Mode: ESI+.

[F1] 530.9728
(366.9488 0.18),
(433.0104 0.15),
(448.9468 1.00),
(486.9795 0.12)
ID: Reads as inorganic or metal-containing ion. (p = 0.80). Retention time: 194 s.

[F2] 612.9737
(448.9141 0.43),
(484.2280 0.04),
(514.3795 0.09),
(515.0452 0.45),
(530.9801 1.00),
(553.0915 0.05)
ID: Reads as inorganic or metal-containing ion. A better scan would help confirm this. (p = 0.78). Retention time: 194 s.

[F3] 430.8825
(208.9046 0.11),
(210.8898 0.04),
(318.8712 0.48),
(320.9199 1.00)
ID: Reads as inorganic or metal-containing ion. (p = 0.65). Retention time: 213 s.

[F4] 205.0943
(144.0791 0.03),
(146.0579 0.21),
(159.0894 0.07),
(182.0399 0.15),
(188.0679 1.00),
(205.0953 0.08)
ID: Tentative formulas, best first: C9H14N2NaO2+ 0.38; C9H12F3N2+ 0.30. Neutral losses: NH3 to 188.0679. Retention time: 231 s.

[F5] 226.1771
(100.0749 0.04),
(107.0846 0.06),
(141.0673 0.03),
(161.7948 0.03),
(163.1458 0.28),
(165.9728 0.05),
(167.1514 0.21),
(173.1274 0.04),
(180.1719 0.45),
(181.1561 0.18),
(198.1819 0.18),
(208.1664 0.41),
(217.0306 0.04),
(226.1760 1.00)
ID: Neutral losses: H2O to 208.1664, CO to 198.1819, CH3NO to 181.1561, CH2O2 to 180.1719. Retention time: 232 s.

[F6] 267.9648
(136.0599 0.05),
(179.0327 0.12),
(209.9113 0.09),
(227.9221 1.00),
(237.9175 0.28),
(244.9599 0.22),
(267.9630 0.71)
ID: Reads as inorganic or metal-containing ion. (p = 0.80). Retention time: 237 s.

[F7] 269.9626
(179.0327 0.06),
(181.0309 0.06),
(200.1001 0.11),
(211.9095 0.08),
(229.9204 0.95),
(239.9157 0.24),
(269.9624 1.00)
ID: Reads as inorganic or metal-containing ion. (p = 0.80). Retention time: 265 s.

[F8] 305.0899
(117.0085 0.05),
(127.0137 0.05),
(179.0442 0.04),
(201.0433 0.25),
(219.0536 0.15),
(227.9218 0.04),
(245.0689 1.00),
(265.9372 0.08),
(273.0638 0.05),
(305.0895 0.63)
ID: Tentative formulas, best first: C11H18N2O6P+ 0.24. Neutral losses: C2H4O2 to 245.0689. Retention time: 268 s.

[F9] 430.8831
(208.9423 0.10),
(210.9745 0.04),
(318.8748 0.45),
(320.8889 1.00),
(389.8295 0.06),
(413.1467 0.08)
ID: Reads as inorganic or metal-containing ion. (p = 0.80). Retention time: 271 s.

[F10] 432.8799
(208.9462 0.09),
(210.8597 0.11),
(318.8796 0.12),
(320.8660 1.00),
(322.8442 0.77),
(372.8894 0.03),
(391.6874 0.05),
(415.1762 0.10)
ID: Reads as inorganic or metal-containing ion. A better scan would help confirm this. (p = 0.78). Retention time: 274 s.

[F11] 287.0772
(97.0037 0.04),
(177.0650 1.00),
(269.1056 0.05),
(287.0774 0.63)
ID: Tentative formulas, best first: C13H11N4O4+ 0.51. If right, neutral C13H10N4O4, [M+H]+. Retention time: 274 s.

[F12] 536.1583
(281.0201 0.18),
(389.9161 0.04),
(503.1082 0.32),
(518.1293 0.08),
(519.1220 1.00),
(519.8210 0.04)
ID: Reads as siloxane background ion. A better scan would help confirm this. (p = 0.92). Retention time: 278 s.

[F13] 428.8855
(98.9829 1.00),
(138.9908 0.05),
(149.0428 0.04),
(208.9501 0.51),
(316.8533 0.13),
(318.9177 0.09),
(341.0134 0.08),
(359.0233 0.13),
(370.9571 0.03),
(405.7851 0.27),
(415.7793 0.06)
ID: Reads as inorganic or metal-containing ion. (p = 0.80). Retention time: 293 s.

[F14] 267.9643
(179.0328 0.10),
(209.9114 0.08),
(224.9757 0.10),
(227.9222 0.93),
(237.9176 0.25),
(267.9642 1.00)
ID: Reads as inorganic or metal-containing ion. (p = 0.80). Retention time: 304 s.

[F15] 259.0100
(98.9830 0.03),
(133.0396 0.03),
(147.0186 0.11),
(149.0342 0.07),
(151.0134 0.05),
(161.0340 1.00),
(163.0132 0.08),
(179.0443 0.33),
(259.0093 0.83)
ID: Neutral losses: HPO3 to 179.0443, H3PO4 to 161.0340. Retention time: 329 s.

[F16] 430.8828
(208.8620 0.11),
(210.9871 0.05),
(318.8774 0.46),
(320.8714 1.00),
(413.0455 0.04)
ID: Reads as inorganic or metal-containing ion. A better scan would help confirm this. (p = 0.78). Retention time: 341 s.

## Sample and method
Organism or sample type: Homo sapiens
Instrument: LTQ Orbitrap Velos
Preparation in this study: MPLEx chloroform/methanol extraction of cell monolayers; lipid (organic) phase analysed by LC-MS/MS on an LTQ Orbitrap Velos, positive mode, C18 (HSST3) column.
This injection: treatment: mock infection; material: cultured lung cells, lipid extract; strain: Calu-3; time: 0 h; method: lipidomics LC-MS/MS, positive mode, C18 column, LTQ Orbitrap Velos; extract: MPLEx chloroform/methanol, organic phase (lipids)
Dataset: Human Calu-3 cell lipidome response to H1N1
